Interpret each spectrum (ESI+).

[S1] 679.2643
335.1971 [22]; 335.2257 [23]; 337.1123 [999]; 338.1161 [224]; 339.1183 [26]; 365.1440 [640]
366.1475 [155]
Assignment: Candidate ion formulas, none certain: C33H43O15+ 0.25. Elutes at 395 s.

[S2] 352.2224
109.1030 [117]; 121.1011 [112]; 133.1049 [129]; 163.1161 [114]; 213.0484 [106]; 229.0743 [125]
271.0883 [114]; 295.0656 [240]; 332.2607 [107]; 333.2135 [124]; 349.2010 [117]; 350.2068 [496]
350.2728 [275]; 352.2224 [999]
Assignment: By mass alone: 109.1030 C8H13+. Elutes at 298 s.

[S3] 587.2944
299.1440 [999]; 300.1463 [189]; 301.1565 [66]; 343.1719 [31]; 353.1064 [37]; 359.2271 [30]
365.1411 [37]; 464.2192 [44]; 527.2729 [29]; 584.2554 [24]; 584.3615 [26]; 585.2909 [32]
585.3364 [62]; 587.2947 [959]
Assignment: Tentative composition C33H39N4O6+. Estimated probability 0.73. Elutes at 309 s.
Chance of each structure for C33H38N4O6 [M+H]+: C=CC1=C(C)C(=O)NC1=Cc1[nH]c(Cc2[nH]c(CC3=NC(=O)C(CC)=C3C)c(C)c2CCC(=O)O)c(CCC(=O)O)c1C 0.42; none of these 0.58
Peaks: 299.1440 C22H19O+

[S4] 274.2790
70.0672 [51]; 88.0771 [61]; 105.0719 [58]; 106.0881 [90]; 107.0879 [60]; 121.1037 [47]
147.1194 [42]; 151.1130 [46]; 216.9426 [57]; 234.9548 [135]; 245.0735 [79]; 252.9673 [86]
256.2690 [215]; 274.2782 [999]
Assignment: Neutral losses: H2O to 256.2690. By mass alone: 106.0881 C4H12NO2+. Elutes at 316 s.

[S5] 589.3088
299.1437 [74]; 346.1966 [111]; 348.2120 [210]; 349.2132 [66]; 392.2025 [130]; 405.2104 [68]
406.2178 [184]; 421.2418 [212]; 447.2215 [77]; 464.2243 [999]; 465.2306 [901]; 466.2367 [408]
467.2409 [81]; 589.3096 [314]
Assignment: C33H41N4O6+; most likely C33H40N4O6 as [M+H]+. No structure assigned. Class: Tetrapyrroles and derivatives. A better scan would help confirm this. Estimated probability 0.71. Elutes at 276 s.
Peaks: 299.1437 C22H19O+; 346.1966 C15H28N3O6+; 348.2120 C15H30N3O6+; 392.2025 C28H26NO+ (loss of C5H15N3O5); 464.2243 C31H30NO3+ (loss of C2H11N3O3); 465.2306 C28H33O6+ (loss of C5H8N4); 589.3096 precursor

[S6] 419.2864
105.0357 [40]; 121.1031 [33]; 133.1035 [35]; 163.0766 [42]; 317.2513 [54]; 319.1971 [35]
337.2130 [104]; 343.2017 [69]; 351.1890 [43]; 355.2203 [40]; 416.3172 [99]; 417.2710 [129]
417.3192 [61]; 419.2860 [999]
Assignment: By mass alone: 121.1031 C9H13+. Elutes at 400 s.

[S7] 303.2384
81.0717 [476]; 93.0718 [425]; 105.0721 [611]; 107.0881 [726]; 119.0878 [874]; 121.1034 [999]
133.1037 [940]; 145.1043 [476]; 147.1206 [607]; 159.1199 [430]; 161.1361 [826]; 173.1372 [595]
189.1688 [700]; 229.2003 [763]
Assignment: By mass alone: 93.0718 C7H9+, 81.0717 C6H9+. Elutes at 386 s.

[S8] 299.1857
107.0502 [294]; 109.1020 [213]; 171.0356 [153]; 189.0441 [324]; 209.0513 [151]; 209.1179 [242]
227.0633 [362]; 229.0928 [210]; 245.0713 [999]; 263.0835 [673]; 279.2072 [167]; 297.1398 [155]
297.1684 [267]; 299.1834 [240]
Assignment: By mass alone: 109.1020 C8H13+. Elutes at 213 s.

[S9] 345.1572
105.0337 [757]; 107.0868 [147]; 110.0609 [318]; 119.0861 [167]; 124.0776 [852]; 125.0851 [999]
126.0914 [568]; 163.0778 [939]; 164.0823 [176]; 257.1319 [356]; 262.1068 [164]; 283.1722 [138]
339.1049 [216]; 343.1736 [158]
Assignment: By mass alone: 124.0776 C7H10NO+, 107.0868 C8H11+. Elutes at 247 s.

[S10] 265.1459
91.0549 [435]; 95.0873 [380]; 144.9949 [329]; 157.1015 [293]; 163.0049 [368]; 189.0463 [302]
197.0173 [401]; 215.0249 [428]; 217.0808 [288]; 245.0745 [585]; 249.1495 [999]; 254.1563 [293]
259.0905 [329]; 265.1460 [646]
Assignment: Tentative composition C15H21O4+. A better scan would help confirm this. Some main peaks are unassigned, so the spectrum may be mixed. Elutes at 305 s.

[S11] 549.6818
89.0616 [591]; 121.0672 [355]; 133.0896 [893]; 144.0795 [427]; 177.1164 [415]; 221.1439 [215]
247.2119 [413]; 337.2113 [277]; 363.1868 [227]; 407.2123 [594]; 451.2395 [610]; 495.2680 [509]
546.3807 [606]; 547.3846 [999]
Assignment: By mass alone: 89.0616 C4H9O2+. Possible markers: 89.0616 (polyethylene glycol unit). Elutes at 413 s.

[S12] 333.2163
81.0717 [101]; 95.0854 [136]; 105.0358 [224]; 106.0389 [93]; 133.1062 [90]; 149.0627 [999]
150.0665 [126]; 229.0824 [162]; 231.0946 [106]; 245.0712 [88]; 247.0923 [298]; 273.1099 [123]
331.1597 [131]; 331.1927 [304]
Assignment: By mass alone: 81.0717 C6H9+. Elutes at 352 s.

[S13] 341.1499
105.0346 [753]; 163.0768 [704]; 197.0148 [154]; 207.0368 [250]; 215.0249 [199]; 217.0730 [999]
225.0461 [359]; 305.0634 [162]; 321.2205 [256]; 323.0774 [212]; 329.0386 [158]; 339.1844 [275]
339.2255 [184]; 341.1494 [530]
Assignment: Tentative composition C19H21N2O4+. Estimated probability 0.57. Elutes at 234 s.
Peaks: 105.0346 C7H5O+; 163.0768 C10H11O2+ (loss of C9H10N2O2); 341.1494 precursor

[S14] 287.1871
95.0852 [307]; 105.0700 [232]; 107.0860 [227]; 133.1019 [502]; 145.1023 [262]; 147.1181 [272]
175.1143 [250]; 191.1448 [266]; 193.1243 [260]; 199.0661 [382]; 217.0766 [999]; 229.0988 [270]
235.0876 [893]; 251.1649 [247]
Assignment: C15H27O5+; most likely C15H26O5 as [M+H]+. No structure assigned. Estimated probability 0.78. Elutes at 185 s.
Peaks: 95.0852 C7H11+ (loss of C8H16O5); 105.0700 C8H9+ (loss of C7H18O5); 107.0860 C8H11+ (loss of C7H16O5); 133.1019 C10H13+ (loss of C5H14O5); 145.1023 C11H13+ (loss of C4H14O5); 147.1181 C11H15+ (loss of C4H12O5); 191.1448 C13H19O+ (loss of C2H8O4); 193.1243 C12H17O2+ (loss of C3H10O3); 251.1649 C15H23O3+ (loss of 2 H2O)

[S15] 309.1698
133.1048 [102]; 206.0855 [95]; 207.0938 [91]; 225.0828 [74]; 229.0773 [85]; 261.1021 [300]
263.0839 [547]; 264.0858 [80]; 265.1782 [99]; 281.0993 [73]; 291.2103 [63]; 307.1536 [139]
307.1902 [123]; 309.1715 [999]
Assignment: Neutral losses: CO2 to 265.1782. Elutes at 240 s.

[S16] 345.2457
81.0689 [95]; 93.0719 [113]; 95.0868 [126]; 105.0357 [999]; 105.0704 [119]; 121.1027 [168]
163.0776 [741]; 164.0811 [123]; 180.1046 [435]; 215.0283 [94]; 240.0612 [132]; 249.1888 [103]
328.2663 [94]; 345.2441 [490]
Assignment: By mass alone: 121.1027 C9H13+, 95.0868 C7H11+. Elutes at 323 s.

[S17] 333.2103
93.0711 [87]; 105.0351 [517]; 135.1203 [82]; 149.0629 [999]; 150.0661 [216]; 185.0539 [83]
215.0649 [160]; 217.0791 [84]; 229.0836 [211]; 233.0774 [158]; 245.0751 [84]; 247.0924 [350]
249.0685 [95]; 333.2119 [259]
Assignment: Tentative composition C20H29O4+. A better scan would help confirm this. Some main peaks are unassigned, so the spectrum may be mixed. Elutes at 377 s.

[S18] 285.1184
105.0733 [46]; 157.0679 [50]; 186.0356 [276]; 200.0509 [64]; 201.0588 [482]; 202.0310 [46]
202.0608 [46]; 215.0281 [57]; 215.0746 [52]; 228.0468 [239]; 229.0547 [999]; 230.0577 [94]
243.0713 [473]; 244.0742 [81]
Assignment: Candidate ion formulas, none certain: C14H21O4S+ 0.11. Neutral losses: C3H6 to 243.0713, C4H8 to 229.0547. Elutes at 377 s.

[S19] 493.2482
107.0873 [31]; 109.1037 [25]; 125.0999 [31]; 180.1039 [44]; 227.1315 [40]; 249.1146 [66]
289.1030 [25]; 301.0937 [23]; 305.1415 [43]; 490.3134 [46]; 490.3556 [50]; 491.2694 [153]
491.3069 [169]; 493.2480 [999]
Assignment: By mass alone: 107.0873 C8H11+. Elutes at 315 s.

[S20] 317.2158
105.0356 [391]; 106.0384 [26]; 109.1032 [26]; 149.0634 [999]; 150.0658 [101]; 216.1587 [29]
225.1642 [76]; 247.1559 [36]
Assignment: Candidate ion formulas, none certain: C17H33O3S+ 0.25. Elutes at 401 s.

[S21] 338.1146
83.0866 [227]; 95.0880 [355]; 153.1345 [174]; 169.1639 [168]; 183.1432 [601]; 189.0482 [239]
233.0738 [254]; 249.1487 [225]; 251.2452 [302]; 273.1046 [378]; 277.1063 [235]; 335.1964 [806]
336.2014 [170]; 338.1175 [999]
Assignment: By mass alone: 83.0866 C6H11+. Elutes at 424 s.

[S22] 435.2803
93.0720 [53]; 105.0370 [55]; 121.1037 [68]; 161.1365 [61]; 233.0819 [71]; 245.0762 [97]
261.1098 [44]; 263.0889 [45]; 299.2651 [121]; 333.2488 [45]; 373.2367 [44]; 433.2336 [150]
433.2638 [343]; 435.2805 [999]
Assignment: Unknown. Elutes at 368 s.

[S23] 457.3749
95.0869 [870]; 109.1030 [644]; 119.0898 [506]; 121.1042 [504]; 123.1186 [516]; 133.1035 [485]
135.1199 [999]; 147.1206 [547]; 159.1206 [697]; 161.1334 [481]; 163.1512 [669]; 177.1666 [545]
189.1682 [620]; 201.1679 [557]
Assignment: By mass alone: 123.1186 C9H15+, 109.1030 C8H13+, 95.0869 C7H11+. Elutes at 378 s.

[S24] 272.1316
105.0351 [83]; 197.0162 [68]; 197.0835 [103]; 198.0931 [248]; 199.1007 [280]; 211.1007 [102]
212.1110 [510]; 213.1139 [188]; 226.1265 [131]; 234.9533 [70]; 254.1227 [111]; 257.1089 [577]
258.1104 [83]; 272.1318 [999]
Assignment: Candidate ion formulas, none certain: C13H22NO3S+ 0.49. Neutral losses: H2O to 254.1227, CH2O2 to 226.1265, C2H4O2 to 212.1110. Elutes at 267 s.

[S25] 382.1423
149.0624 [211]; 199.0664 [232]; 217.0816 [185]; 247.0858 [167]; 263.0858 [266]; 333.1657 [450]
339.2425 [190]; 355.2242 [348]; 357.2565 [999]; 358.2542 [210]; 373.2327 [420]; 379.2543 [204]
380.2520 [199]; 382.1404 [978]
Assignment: Unknown. Elutes at 365 s.

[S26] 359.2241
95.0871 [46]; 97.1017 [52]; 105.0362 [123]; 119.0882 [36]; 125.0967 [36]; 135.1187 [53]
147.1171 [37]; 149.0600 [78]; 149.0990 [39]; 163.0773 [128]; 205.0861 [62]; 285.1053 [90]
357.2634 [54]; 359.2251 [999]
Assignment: By mass alone: 135.1187 C10H15+, 97.1017 C7H13+, 95.0871 C7H11+. Elutes at 299 s.

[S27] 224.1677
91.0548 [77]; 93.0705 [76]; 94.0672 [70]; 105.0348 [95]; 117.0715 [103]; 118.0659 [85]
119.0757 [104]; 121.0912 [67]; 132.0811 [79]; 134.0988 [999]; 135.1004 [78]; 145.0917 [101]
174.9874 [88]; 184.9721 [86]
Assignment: By mass alone: 93.0705 C7H9+. Elutes at 273 s.

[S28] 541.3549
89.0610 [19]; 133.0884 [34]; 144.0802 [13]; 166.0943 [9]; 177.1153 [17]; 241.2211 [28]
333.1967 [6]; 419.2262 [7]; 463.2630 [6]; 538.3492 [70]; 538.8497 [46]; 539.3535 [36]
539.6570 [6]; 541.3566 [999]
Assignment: By mass alone: 89.0610 C4H9O2+. Possible markers: 89.0610 (polyethylene glycol unit). Elutes at 427 s.

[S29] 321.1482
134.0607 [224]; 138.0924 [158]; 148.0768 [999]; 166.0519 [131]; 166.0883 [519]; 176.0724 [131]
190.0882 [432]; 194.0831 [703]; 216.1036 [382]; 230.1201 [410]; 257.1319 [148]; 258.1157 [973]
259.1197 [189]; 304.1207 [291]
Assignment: Candidate ion formulas, none certain: C13H25N2O5S+ 0.56; C16H21N2O5+ 0.18. If right, neutral C13H24N2O5S, [M+H]+. Under C13H25N2O5S+: fragments: 304.1207 C13H22NO5S+, 258.1157 C12H20NO3S+, 257.1319 C12H21N2O2S+, 230.1201 C11H20NO2S+, 148.0768 C9H10NO+, 138.0924 C8H12NO+, 134.0607 C8H8NO+. Neutral losses: NH3 to 304.1207, CH2O2 + H2O to 257.1319. Elutes at 231 s.

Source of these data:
Species: Homo sapiens
Instrument: impact
Material: Urine
Method: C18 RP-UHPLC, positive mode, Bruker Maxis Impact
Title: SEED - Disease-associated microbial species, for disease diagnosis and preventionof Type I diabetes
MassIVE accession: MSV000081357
